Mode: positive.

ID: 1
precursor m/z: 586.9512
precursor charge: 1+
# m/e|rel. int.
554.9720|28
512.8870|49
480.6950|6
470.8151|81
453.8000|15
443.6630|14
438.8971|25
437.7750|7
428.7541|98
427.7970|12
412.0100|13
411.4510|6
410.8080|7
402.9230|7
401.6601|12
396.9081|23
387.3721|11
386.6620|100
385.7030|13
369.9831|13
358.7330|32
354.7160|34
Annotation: Likely inorganic or metal-containing ion. Elutes at 36.0 min.

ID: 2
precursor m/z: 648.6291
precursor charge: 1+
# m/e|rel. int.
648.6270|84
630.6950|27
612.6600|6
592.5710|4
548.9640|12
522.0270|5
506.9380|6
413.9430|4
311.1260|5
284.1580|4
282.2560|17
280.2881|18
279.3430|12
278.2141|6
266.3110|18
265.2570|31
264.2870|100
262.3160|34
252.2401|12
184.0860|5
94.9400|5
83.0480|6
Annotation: Best ion formula, uncertain: C42H82NO3+. This scan alone may not settle the call. Some main peaks are unassigned, so the spectrum may be mixed. Elutes at 36.0 min.

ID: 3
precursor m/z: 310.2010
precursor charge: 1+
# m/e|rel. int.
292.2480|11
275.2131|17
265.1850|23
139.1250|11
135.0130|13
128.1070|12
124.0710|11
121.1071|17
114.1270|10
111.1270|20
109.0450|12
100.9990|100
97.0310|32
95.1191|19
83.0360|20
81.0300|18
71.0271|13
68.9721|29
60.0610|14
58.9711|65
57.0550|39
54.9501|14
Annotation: Best ion formula, uncertain: C17H28NO4+. Some main peaks are unassigned, so the spectrum may be mixed. Elutes at 36.0 min.

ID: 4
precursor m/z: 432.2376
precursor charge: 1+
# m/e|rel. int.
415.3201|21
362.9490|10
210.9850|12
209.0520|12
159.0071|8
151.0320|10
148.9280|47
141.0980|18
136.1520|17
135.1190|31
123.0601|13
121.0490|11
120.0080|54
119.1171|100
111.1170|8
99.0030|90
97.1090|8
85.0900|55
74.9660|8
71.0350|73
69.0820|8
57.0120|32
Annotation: No confident match or formula. Elutes at 36.0 min.

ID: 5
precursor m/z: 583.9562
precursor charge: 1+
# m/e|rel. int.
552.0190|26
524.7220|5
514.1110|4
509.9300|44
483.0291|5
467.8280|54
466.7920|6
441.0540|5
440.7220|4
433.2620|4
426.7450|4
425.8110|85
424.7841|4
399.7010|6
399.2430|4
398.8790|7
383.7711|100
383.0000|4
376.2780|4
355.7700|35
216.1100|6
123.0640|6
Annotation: Likely inorganic or metal-containing ion. Elutes at 36.0 min.

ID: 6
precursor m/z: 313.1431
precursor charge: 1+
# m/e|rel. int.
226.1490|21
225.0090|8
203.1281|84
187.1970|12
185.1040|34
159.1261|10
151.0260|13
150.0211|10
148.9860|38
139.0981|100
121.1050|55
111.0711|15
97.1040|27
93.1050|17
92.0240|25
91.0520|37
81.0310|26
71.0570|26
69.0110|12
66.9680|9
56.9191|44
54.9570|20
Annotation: Best ion formula, uncertain: C19H21O4+. This spectrum alone may not be enough to confirm it. Some main peaks are unassigned, so the spectrum may be mixed. Elutes at 36.0 min.

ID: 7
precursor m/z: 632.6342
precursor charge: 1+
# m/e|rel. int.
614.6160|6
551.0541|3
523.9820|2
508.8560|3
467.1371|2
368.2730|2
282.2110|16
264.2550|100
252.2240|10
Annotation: Composition C42H82NO2+; not identified further. This scan alone may not settle the call. Some main peaks are unassigned, so the spectrum may be mixed. Elutes at 36.0 min.

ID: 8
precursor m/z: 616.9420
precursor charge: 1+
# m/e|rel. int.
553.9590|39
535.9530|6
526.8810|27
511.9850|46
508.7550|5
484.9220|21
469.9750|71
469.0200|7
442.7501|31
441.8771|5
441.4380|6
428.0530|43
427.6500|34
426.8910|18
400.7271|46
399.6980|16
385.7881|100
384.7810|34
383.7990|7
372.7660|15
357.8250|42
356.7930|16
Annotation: Likely inorganic or metal-containing ion. Elutes at 36.0 min.

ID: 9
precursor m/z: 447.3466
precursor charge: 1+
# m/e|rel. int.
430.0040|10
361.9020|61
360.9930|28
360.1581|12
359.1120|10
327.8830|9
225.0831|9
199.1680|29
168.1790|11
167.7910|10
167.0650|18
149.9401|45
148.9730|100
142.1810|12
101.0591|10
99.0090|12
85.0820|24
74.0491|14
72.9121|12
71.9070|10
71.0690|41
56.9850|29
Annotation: Best ion formula, uncertain: C28H47O4+. Some main peaks are unassigned, so the spectrum may be mixed. Elutes at 36.0 min.

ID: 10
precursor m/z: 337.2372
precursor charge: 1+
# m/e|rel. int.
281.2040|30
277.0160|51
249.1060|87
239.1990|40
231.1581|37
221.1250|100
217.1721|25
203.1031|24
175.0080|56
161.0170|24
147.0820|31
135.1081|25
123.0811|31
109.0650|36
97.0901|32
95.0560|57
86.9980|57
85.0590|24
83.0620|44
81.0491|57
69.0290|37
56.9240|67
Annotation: Best ion formula, uncertain: C20H33O4+. Some main peaks are unassigned, so the spectrum may be mixed. Elutes at 36.0 min.

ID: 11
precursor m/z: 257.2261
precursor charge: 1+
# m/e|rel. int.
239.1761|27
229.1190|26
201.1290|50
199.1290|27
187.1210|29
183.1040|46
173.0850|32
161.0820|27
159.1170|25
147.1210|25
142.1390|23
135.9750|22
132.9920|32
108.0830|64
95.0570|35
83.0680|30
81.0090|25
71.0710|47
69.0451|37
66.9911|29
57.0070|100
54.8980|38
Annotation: Unknown. Elutes at 36.0 min.

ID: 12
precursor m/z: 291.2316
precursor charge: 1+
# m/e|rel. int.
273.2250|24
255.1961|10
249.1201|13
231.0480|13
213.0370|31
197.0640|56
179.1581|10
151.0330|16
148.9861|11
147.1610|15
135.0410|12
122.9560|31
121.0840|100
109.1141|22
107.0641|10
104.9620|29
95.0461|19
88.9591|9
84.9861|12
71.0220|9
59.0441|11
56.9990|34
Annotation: Best ion formula, uncertain: C19H31O2+. Some main peaks are unassigned, so the spectrum may be mixed. Elutes at 36.1 min.

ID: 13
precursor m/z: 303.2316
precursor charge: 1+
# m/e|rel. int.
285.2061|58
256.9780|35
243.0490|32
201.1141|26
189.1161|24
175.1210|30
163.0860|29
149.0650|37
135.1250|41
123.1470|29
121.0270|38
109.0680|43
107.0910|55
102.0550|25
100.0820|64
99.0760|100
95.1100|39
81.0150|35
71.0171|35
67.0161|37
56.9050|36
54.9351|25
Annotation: Best ion formula, uncertain: C20H31O2+. Some main peaks are unassigned, so the spectrum may be mixed. Elutes at 36.1 min.

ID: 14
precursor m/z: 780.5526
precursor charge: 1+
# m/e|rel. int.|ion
721.6050|55|
598.1790|2|
597.5101|100|
575.5341|35|C36H72NaO3+
465.1360|2|
184.0610|89|
146.9350|43|
86.0950|24|
71.0680|3|
Annotation: Best ion formula, uncertain: C42H80NNaO8P+. Elutes at 36.1 min.

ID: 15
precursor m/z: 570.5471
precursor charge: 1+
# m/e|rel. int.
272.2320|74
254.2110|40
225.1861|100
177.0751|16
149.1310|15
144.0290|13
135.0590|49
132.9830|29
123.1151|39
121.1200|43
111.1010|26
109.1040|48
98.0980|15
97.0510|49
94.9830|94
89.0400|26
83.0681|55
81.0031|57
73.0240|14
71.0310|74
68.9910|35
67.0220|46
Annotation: No annotation. Elutes at 36.1 min.

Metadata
Organism: Homo sapiens
Mass spectrometer: Orbitrap Eclipse
Sample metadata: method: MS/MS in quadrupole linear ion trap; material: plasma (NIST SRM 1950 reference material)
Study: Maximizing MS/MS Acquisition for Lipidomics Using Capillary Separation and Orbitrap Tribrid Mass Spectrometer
